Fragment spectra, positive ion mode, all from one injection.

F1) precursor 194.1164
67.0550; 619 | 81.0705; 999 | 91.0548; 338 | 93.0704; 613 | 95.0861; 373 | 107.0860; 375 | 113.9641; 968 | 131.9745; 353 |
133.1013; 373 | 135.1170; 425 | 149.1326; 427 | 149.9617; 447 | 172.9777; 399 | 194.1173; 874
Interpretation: Fragments with one fitting formula: 135.1170 C10H15+, 133.1013 C10H13+, 107.0860 C8H11+, 95.0861 C7H11+, 93.0704 C7H9+, 91.0548 C7H7+, 81.0705 C6H9+. Possible markers: 91.0548 (benzyl or tropylium). RT 3.8 min.

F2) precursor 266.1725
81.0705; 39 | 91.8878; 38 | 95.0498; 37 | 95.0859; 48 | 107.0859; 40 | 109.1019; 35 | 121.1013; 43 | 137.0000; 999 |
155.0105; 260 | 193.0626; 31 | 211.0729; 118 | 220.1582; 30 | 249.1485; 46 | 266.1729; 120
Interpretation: Composition C13H25NNaO3+; not identified further. Another ion of the same compound would help confirm this. RT 3.8 min.

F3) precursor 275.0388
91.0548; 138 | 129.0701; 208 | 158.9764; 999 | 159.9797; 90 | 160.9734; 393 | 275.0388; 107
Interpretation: Best ion formula, uncertain: C16H13Cl2+. Estimated probability 0.80. RT 3.9 min.
Fragment ions: 91.0548 C7H7+ (loss of C9H6Cl2) | 129.0701 C10H9+ (loss of C6H4Cl2) | 158.9764 C7H5Cl2+ (loss of C9H8) | 275.0388 C16H13Cl2+ precursor

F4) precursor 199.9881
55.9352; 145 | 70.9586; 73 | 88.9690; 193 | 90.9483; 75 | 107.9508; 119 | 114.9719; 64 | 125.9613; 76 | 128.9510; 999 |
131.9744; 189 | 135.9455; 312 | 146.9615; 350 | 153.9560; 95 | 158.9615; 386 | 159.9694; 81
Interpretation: Likely inorganic or metal-containing ion. Estimated probability 0.80. RT 4.0 min.

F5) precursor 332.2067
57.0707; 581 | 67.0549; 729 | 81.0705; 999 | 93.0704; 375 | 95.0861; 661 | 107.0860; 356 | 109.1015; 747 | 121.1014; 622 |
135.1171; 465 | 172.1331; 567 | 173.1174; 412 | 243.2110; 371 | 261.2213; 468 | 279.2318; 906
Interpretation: Best ion formula, uncertain: C16H30NO6+. This spectrum alone may not be enough to confirm it. Estimated probability 0.73. RT 4.0 min.
Fragment ions: 57.0707 C4H9+ | 67.0549 C5H7+ | 81.0705 C6H9+ | 93.0704 C7H9+ | 95.0861 C7H11+ | 107.0860 C8H11+ | 109.1015 C8H13+ | 121.1014 C9H13+ | 135.1171 C10H15+ (loss of C6H15NO6) | 172.1331 C9H18NO2+ (loss of C7H12O4) | 173.1174 C9H17O3+ (loss of C7H13NO3)

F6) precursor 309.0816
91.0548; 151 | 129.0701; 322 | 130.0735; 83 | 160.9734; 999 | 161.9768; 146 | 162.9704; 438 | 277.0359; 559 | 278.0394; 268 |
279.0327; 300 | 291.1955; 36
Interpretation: Fragments with one fitting formula: 91.0548 C7H7+. Possible markers: 91.0548 (benzyl or tropylium). RT 4.0 min.

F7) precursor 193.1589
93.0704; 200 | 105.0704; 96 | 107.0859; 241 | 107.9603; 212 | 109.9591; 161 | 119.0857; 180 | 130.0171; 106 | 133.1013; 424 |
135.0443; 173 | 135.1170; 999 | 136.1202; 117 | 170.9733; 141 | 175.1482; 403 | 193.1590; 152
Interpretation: Likely formula C13H20O ([M+H]+, ion C13H21O+). Estimated probability 0.76. RT 3.7 min.
Possible structures for C13H20O [M+H]+ (probability): Ionone, CC(=O)C=CC1C(C)=CCCC1(C)C: 0.09 | 1-(3-methyl-6-prop-1-en-2-ylcyclohex-2-en-1-yl)propan-2-one, C=C(C)C1CCC(C)=CC1CC(C)=O: 0.05 | pseudoionone, CC(=O)C=CC=C(C)CCC=C(C)C: 0.04 | other: 0.82
Fragment ions: 93.0704 C7H9+ (loss of C6H12O) | 105.0704 C8H9+ (loss of C5H12O) | 107.0859 C8H11+ (loss of C5H10O) | 119.0857 C9H11+ (loss of C4H10O) | 133.1013 C10H13+ (loss of C3H8O) | 135.1170 C10H15+ (loss of C3H6O) | 175.1482 C13H19+ (loss of H2O) | 193.1590 C13H21O+ precursor

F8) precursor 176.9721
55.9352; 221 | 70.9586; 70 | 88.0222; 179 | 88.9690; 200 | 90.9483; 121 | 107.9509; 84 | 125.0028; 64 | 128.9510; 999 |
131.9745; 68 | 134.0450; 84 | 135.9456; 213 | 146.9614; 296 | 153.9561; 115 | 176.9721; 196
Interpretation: Likely inorganic or metal-containing ion. Estimated probability 0.80. RT 4.0 min.

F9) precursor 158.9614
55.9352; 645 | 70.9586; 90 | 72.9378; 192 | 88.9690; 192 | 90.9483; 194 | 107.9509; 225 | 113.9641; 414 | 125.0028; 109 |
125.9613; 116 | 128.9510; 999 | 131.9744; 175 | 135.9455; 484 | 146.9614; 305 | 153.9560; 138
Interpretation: Likely inorganic or metal-containing ion. Estimated probability 0.80. RT 3.7 min.

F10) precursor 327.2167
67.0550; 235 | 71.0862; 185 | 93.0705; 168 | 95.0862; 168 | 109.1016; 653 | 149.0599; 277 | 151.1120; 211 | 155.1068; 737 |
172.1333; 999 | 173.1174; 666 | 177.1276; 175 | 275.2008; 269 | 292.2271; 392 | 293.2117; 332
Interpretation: Best ion formula, uncertain: C18H31O5+. A better scan would help confirm this. Estimated probability 0.76. RT 3.7 min.
Fragment ions: 67.0550 C5H7+ | 71.0862 C5H11+ | 93.0705 C7H9+ | 95.0862 C7H11+ | 109.1016 C8H13+ | 149.0599 C9H9O2+ (loss of C9H22O3) | 151.1120 C10H15O+ (loss of C8H16O4) | 155.1068 C9H15O2+ (loss of C9H16O3) | 173.1174 C9H17O3+ (loss of C9H14O2) | 177.1276 C12H17O+ (loss of C6H14O4)

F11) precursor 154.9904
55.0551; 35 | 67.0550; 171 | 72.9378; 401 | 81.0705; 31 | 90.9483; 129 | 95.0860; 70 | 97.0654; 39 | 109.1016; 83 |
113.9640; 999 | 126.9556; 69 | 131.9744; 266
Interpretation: Reads as iron adduct ion (FeC4H7N2O+). Estimated probability 0.95. RT 3.7 min.

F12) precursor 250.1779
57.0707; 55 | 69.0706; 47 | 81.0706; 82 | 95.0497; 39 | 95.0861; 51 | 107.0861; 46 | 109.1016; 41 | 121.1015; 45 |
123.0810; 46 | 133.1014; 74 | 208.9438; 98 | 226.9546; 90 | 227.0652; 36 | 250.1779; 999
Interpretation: Likely formula C13H25NO2 ([M+Na]+, ion C13H25NNaO2+). Another ion of the same compound would help confirm this. Estimated probability 0.76. RT 4.0 min.
Fragment ions: 57.0707 C4H9+ (loss of C9H16NNaO2) | 69.0706 C5H9+ (loss of C8H16NNaO2) | 81.0706 C6H9+ (loss of C7H16NNaO2) | 95.0497 C6H7O+ (loss of C7H18NNaO) | 95.0861 C7H11+ (loss of C6H14NNaO2) | 107.0861 C8H11+ (loss of C5H14NNaO2) | 109.1016 C8H13+ (loss of C5H12NNaO2) | 121.1015 C9H13+ (loss of C4H12NNaO2) | 123.0810 C8H11O+ (loss of C5H14NNaO) | 133.1014 C10H13+ (loss of C3H12NNaO2) | 250.1779 C13H25NNaO2+ precursor

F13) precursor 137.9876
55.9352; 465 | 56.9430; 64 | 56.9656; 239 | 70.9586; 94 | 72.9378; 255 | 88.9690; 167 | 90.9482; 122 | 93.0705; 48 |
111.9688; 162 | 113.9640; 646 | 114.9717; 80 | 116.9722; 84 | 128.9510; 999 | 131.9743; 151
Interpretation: Likely inorganic or metal-containing ion. Estimated probability 0.80. RT 3.7 min.

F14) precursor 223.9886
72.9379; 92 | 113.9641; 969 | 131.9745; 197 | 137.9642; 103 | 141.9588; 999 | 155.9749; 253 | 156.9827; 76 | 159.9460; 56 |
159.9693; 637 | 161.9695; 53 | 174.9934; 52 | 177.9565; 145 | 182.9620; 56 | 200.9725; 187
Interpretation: Likely inorganic or metal-containing ion. Estimated probability 0.80. RT 4.0 min.

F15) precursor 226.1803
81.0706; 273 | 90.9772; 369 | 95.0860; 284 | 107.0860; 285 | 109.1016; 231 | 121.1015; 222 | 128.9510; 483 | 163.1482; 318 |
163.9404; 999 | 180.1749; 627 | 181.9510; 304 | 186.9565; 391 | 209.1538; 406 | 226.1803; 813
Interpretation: Composition C13H24NO2+; not identified further. A better scan would help confirm this. Estimated probability 0.96. RT 3.8 min.
Fragment ions: 81.0706 C6H9+ (loss of C7H15NO2) | 95.0860 C7H11+ (loss of C6H13NO2) | 107.0860 C8H11+ (loss of C5H13NO2) | 109.1016 C8H13+ (loss of C5H11NO2) | 121.1015 C9H13+ (loss of C4H11NO2) | 163.1482 C12H19+ (loss of CH5NO2) | 180.1749 C12H22N+ (loss of CH2O2) | 209.1538 C13H21O2+ (loss of NH3) | 226.1803 C13H24NO2+ precursor

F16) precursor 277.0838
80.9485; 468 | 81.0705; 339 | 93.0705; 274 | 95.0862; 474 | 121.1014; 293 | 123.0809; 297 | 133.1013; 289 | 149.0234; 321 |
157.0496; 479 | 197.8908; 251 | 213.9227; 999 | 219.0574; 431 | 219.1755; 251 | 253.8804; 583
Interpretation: Fragments with one fitting formula: 149.0234 C8H5O3+, 133.1013 C10H13+, 123.0809 C8H11O+, 121.1014 C9H13+, 95.0862 C7H11+, 93.0705 C7H9+, 81.0705 C6H9+. Possible markers: 149.0234 (phthalate). RT 3.8 min.

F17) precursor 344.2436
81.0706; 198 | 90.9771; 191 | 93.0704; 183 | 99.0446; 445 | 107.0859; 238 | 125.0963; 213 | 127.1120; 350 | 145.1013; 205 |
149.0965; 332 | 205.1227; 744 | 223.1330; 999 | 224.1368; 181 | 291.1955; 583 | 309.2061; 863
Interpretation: Likely formula C18H30O5 ([M+NH4]+, ion C18H34NO5+). Estimated probability 0.87. RT 3.8 min.
Fragment ions: 81.0706 C6H9+ | 93.0704 C7H9+ | 99.0446 C5H7O2+ | 107.0859 C8H11+ | 125.0963 C8H13O+ | 127.1120 C8H15O+ | 145.1013 C11H13+ (loss of C7H21NO5) | 149.0965 C10H13O+ (loss of C8H21NO4) | 291.1955 C18H27O3+ (loss of 2 H2O + NH3) | 309.2061 C18H29O4+ (loss of H2O + NH3)

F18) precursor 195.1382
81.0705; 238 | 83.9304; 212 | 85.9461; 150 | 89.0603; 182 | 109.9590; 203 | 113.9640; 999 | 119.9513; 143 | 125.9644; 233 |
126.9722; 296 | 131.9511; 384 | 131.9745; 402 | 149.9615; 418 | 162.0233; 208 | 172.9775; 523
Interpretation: Likely formula C12H18O2 ([M+H]+, ion C12H19O2+). Some main peaks are unassigned, so the spectrum may be mixed. RT 3.9 min.

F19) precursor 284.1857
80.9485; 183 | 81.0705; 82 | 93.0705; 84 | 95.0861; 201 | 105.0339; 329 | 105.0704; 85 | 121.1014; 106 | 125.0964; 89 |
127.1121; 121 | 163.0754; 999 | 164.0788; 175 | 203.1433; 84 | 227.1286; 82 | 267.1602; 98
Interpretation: Best ion formula, uncertain: C15H26NO4+. Some main peaks are unassigned, so the spectrum may be mixed. RT 3.7 min.

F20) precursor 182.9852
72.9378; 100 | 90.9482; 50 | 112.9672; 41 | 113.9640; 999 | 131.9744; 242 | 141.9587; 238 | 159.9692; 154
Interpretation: Likely inorganic or metal-containing ion. Estimated probability 0.80. RT 3.9 min.

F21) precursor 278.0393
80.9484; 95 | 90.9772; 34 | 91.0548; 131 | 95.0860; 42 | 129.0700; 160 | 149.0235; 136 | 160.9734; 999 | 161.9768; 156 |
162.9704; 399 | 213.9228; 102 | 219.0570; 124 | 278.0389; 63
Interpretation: Likely inorganic or metal-containing ion. A better scan would help confirm this. Estimated probability 0.78. RT 4.0 min.

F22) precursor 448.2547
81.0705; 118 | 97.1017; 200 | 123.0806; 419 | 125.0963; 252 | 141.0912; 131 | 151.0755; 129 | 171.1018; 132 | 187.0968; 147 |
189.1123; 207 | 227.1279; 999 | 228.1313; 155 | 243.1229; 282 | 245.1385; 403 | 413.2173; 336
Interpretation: Best ion formula, uncertain: C21H38NO9+. RT 3.8 min.
Fragment ions: 81.0705 C6H9+ | 97.1017 C7H13+ | 123.0806 C8H11O+ | 125.0963 C8H13O+ | 141.0912 C8H13O2+ | 151.0755 C9H11O2+ | 171.1018 C9H15O3+ | 187.0968 C9H15O4+ | 189.1123 C9H17O4+ | 227.1279 C12H19O4+ | 243.1229 C12H19O5+ | 245.1385 C12H21O5+ | 413.2173 C21H33O8+ (loss of H2O + NH3)

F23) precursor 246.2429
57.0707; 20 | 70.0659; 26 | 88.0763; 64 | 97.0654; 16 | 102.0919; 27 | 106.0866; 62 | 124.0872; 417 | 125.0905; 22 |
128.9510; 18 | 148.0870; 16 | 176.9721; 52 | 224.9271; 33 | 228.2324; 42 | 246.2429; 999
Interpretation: Best ion formula, uncertain: C14H32NO2+. RT 3.8 min.

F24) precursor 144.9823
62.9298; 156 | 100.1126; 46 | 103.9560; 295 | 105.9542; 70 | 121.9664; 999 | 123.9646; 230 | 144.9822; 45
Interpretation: Likely inorganic or metal-containing ion. Estimated probability 0.80. RT 3.9 min.

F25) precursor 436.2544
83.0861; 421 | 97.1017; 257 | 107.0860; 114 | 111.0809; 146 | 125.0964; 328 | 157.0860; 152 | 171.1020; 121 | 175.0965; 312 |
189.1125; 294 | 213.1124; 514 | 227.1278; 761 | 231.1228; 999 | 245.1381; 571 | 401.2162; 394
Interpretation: Best ion formula, uncertain: C20H38NO9+. RT 3.8 min.
Fragment ions: 83.0861 C6H11+ | 97.1017 C7H13+ | 107.0860 C8H11+ | 111.0809 C7H11O+ | 125.0964 C8H13O+ | 157.0860 C8H13O3+ | 171.1020 C9H15O3+ | 175.0965 C8H15O4+ | 189.1125 C9H17O4+ | 213.1124 C11H17O4+ | 227.1278 C12H19O4+ | 231.1228 C11H19O5+

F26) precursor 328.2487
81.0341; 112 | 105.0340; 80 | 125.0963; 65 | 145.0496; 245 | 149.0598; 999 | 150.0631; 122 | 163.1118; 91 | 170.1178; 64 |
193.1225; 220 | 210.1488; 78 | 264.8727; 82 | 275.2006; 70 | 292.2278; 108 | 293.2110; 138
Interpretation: Best ion formula, uncertain: C18H34NO4+. Estimated probability 0.78. RT 3.7 min.
Fragment ions: 81.0341 C5H5O+ | 105.0340 C7H5O+ | 125.0963 C8H13O+ | 145.0496 C6H9O4+ (loss of C12H25N) | 149.0598 C9H9O2+ (loss of C9H25NO2) | 163.1118 C11H15O+ (loss of C7H19NO3) | 170.1178 C9H16NO2+ (loss of C9H18O2) | 210.1488 C12H20NO2+ (loss of C6H14O2) | 275.2006 C18H27O2+ (loss of 2 H2O + NH3) | 292.2278 C18H30NO2+ (loss of 2 H2O)

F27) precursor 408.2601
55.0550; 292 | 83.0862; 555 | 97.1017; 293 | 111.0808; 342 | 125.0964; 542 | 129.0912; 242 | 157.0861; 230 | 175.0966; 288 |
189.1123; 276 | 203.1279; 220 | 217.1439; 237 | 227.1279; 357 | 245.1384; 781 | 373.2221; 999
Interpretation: Likely formula C19H34O8 ([M+NH4]+, ion C19H38NO8+). Estimated probability 0.98. RT 3.7 min.
Fragment ions: 55.0550 C4H7+ | 83.0862 C6H11+ | 97.1017 C7H13+ | 111.0808 C7H11O+ | 125.0964 C8H13O+ | 129.0912 C7H13O2+ | 157.0861 C8H13O3+ | 175.0966 C8H15O4+ | 189.1123 C9H17O4+ | 203.1279 C10H19O4+ | 217.1439 C11H21O4+ (loss of C8H17NO4) | 245.1384 C12H21O5+ (loss of C7H17NO3)

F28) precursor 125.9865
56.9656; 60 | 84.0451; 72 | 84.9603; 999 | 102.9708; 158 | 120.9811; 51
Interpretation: Reads as calcium adduct ion (CaC3H4NO2+). Estimated probability 0.65. RT 3.8 min.

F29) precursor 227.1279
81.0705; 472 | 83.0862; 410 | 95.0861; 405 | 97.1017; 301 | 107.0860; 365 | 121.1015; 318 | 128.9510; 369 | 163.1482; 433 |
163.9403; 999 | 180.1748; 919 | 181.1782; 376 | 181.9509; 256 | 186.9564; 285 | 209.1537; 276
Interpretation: Likely formula C12H18O4 ([M+H]+, ion C12H19O4+). RT 3.8 min.

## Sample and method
Source: Homo sapiens
Acquired on: Q Exactive
Study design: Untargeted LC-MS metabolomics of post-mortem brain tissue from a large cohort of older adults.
Material: brain tissue
Title: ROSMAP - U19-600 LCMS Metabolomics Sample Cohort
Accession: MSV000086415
